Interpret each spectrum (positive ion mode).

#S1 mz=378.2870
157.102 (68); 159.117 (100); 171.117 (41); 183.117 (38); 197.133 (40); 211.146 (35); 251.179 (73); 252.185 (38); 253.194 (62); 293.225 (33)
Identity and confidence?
Tentative composition C27H37O+. What was isolated is the M+1 isotope of that ion. Retention 7.9 min.

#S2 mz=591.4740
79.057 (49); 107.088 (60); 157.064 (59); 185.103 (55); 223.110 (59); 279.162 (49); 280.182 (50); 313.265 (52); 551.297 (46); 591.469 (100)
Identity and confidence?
No confident formula. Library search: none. Retention 7.9 min.

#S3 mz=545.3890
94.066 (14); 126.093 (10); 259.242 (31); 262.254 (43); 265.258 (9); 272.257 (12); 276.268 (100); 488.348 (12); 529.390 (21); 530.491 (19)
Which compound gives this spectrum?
Fragments with one fitting formula: 94.066 C6H8N+. No confident formula. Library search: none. Retention 7.9 min.

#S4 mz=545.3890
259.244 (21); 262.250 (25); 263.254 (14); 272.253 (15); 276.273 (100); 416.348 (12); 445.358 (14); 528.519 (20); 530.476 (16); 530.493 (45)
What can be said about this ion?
Losses from the precursor: C5H7NO3 to 416.348. No confident formula. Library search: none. Retention 7.9 min.

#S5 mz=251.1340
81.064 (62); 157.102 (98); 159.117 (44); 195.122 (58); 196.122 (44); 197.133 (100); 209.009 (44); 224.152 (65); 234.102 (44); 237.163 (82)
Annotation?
No confident formula. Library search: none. Retention 7.9 min.

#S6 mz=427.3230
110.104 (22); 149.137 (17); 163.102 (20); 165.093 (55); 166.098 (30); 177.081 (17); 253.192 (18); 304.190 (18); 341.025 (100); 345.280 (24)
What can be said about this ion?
Fragments with one fitting formula: 166.098 C8H12N3O+. No confident formula. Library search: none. Retention 7.9 min.

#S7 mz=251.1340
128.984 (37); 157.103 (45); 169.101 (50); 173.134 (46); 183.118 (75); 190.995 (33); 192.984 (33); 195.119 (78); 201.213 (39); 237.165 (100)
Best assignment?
Fragments with one fitting formula: 173.134 C13H17+. No confident formula. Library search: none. Retention 7.9 min.

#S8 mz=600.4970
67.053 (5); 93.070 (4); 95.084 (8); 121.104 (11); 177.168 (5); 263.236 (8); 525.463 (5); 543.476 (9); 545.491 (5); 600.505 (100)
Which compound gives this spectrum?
Losses from the precursor: C2H5NO2 to 525.463. Fragments with one fitting formula: 93.070 C7H9+. No confident formula. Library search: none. Retention 7.9 min.

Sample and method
Sample origin: Lecanicillium psalliotae
Mass spectrometer: Xevo TQ MS
Study design: Pure cultures of the hyperparasitic fungus Lecanicillium psalliotae were grown on different solid substrates (oats, brown rice, white rice, coffee) to compare their metabolite profiles. Runs include blanks and a pooled QC.
This injection: strain: H35; medium: brown rice
Dataset: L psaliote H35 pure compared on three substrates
Keywords: Hyperparasite fungi
